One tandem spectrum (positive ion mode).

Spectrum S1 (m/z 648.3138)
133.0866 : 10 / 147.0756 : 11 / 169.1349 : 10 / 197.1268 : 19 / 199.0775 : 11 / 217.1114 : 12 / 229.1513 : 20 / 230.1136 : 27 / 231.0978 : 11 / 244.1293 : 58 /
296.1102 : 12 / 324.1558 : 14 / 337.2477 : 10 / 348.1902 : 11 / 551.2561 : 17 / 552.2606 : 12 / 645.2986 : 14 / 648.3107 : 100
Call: Ion formula probably C31H43N7NaO7+. This ion alone may not settle the call. It comes off at 6.6 min.
Peaks: 147.0756 C5H11N2O3+; 229.1513 C9H22N2NaO3+; 551.2561 C26H36N6NaO6+ (C5H7NO lost); 648.3107 C31H43N7NaO7+ (precursor)

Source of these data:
Sample origin: Staphylococcus aureus
Instrument: maXis
Study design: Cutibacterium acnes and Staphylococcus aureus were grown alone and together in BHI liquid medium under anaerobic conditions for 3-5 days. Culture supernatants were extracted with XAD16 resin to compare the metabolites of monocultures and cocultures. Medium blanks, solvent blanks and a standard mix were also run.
Sample metadata: method: C18 reversed phase, ESI positive, maXis Q-TOF; strain: JE2; material: culture supernatant XAD16 extract; setting: anaerobic culture; treatment: monoculture; medium: BHI liquid medium
Project: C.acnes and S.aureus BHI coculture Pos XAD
